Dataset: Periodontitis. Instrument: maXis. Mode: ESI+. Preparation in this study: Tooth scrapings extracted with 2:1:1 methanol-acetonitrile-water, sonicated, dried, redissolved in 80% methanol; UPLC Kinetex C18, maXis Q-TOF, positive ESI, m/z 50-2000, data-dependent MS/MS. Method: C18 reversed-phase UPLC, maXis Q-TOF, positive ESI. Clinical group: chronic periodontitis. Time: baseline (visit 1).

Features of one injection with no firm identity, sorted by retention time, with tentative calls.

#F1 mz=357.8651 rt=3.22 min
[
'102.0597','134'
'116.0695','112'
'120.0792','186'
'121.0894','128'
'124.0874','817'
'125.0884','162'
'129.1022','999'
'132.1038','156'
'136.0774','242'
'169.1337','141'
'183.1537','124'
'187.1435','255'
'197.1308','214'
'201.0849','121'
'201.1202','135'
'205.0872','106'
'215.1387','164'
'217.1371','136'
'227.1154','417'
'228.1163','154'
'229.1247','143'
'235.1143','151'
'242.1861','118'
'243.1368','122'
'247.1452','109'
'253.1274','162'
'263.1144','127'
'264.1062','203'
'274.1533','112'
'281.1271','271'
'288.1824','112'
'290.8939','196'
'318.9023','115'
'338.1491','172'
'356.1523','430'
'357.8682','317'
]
No confident formula. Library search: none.

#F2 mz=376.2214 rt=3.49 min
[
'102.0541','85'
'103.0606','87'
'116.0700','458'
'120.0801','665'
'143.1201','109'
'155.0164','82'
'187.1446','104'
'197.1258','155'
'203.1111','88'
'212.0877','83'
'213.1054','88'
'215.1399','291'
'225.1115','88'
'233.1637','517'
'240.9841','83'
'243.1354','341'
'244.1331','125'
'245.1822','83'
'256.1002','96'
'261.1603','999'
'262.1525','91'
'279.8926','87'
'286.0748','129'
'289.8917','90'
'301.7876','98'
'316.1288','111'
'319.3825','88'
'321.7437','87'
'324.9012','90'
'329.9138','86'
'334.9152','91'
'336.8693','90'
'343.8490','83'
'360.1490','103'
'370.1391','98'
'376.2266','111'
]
No confident formula. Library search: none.

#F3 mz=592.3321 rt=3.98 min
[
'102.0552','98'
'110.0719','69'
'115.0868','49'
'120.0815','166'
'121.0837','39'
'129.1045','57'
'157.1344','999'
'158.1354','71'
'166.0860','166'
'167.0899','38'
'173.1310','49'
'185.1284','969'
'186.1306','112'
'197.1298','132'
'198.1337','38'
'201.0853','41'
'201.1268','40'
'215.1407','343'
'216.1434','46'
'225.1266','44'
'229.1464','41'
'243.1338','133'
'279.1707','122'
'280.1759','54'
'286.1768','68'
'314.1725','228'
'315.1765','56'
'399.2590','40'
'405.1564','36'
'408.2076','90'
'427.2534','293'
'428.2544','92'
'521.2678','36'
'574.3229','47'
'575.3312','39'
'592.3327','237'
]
No confident formula. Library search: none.

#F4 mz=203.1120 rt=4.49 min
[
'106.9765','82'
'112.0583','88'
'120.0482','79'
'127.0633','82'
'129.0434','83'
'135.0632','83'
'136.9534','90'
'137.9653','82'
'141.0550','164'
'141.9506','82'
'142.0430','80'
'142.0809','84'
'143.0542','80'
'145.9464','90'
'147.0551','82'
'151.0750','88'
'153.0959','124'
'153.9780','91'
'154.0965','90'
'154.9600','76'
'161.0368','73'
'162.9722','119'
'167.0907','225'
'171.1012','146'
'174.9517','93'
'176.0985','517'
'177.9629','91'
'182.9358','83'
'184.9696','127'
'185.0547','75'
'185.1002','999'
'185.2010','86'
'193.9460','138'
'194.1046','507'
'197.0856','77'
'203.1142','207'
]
Neutral losses: H2O to 185.1002, 2 H2O to 167.0907. No confident formula. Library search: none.

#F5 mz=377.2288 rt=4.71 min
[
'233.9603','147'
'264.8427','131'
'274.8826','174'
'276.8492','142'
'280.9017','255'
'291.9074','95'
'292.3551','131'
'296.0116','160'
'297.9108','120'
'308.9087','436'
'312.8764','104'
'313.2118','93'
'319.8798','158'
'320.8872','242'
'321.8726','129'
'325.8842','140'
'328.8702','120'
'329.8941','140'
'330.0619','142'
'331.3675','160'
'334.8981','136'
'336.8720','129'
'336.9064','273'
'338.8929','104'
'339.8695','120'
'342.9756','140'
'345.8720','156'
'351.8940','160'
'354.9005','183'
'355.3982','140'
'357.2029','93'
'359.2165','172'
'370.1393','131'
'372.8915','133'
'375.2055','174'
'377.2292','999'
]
Neutral losses: H2O to 359.2165, CH2O2 + H2O to 313.2118. No confident formula. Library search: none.

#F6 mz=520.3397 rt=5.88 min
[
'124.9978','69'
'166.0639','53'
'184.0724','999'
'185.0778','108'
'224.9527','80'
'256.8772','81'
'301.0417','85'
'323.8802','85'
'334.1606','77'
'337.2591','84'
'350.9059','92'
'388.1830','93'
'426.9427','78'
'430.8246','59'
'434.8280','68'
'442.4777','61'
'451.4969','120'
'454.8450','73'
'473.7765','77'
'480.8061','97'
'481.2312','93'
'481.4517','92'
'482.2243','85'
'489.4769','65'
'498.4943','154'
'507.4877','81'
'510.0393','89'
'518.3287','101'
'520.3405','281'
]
A weak lead: LPC 18:2, C26H50NO7P, [M+H]+. Confidence 0.63.
Peaks: 520.3405 C26H51NO7P+ (precursor) | 184.0724 C5H15NO4P+

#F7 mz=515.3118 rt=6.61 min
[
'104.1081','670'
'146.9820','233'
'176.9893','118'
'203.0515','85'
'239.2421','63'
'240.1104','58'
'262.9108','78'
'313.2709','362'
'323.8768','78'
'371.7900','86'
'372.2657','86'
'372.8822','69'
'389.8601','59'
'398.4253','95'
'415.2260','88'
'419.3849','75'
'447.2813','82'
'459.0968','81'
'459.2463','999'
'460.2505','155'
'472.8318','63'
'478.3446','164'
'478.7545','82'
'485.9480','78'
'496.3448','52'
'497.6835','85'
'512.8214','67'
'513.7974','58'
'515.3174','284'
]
Neutral losses: C4H8 to 459.2463. No confident formula. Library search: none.

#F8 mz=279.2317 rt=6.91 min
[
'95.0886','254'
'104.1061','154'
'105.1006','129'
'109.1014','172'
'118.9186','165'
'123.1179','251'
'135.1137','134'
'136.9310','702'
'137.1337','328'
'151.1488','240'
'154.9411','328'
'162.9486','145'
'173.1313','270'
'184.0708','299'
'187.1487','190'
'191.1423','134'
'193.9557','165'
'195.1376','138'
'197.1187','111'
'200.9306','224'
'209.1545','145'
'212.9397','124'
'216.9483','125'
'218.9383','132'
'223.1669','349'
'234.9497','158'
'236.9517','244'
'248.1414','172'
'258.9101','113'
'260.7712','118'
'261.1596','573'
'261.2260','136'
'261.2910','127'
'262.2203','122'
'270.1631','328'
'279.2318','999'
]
No confident formula. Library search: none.
